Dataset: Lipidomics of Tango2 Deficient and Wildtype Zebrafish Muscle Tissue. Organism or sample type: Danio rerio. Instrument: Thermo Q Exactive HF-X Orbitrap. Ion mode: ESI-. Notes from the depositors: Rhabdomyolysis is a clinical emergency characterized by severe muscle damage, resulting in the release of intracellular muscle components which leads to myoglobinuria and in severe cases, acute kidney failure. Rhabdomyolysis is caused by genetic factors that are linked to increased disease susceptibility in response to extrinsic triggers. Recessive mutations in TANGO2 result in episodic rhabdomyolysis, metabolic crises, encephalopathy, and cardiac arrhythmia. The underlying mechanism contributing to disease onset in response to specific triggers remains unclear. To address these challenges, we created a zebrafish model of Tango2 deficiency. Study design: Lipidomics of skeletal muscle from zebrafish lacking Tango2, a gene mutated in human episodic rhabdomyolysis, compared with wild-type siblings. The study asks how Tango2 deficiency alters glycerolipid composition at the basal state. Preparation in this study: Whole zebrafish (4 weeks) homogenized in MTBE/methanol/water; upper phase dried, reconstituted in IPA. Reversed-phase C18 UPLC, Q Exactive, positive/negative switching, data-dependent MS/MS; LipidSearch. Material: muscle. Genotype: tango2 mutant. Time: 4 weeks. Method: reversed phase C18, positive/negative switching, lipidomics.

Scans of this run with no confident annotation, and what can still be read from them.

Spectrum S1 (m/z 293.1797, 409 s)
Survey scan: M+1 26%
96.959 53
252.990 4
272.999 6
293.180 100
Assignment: C14H29O4S-; most likely C14H30O4S as [M-H]-. No structure assigned.

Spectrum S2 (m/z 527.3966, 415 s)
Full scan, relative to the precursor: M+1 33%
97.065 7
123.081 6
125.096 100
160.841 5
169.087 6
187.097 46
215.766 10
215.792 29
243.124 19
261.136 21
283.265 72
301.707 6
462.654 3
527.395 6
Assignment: Best ion formula, uncertain: C30H55O7-. This scan alone may not settle the call.

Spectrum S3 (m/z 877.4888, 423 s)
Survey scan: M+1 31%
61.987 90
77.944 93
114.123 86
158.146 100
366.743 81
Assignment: Best ion formula, uncertain: C47H74O13P-. This scan alone may not settle the call. Some main peaks are unassigned, so the spectrum may be mixed.

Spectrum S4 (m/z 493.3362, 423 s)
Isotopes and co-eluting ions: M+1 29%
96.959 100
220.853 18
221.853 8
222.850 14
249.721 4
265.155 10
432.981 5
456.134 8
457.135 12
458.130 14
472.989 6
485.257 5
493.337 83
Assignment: Best ion formula, uncertain: C29H49O4S-.

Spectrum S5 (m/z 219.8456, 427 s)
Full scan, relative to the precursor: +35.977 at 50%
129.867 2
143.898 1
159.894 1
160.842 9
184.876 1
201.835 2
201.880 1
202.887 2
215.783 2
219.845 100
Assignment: Reads as inorganic or metal-containing ion.

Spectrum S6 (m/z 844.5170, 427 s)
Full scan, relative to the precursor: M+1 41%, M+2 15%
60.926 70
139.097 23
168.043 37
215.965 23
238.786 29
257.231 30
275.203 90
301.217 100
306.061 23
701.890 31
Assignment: Best ion formula, uncertain: C47H75NO10P-. This scan alone may not settle the call.

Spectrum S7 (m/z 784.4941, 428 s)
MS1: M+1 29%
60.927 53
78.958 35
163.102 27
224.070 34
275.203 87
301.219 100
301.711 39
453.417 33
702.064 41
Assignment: Ion formula C45H71NO8P-; adduct and structure open. This scan alone may not settle the call.

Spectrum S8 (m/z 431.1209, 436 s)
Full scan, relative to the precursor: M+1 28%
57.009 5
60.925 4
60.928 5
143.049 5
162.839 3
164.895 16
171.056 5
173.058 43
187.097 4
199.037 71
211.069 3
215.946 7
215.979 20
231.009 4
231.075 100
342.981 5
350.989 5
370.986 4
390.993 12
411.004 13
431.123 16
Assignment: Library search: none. Ranked ion formulas (unconfirmed): C19H19N4O8-, score 0.33. Fragments with one fitting formula: 173.058 C6H9N2O4-.

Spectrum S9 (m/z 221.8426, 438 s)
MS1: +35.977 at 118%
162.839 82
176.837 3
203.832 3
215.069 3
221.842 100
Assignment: Reads as inorganic or metal-containing ion.

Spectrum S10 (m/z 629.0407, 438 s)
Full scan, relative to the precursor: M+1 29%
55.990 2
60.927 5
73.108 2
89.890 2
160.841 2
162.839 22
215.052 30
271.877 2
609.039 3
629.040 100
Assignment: Reads as inorganic or metal-containing ion. This scan alone may not settle the call.

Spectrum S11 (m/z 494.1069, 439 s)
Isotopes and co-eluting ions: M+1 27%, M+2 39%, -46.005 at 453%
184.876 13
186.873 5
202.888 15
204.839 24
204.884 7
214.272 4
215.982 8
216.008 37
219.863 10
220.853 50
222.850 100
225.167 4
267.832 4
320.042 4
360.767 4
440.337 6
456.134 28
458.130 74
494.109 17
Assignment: Reads as inorganic or metal-containing ion.

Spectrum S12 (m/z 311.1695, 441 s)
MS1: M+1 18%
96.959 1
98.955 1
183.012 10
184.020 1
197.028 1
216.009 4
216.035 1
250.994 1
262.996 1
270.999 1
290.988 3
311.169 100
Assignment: C17H27O3S-; most likely C17H28O3S as [M-H]-. No structure assigned.

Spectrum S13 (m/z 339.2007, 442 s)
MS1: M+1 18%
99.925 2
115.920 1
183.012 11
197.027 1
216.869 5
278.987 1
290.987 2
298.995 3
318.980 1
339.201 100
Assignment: C19H31O3S-; most likely C19H32O3S as [M-H]-. No structure assigned.

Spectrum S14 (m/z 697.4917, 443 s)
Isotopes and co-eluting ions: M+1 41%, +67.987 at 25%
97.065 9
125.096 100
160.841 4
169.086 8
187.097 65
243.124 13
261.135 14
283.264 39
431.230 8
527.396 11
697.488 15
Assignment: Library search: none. Ranked ion formulas (unconfirmed): C40H65N4O6-, score 0.10.

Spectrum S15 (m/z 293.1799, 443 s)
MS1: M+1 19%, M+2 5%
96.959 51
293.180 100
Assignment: C14H29O4S-; most likely C14H30O4S as [M-H]-. No structure assigned.
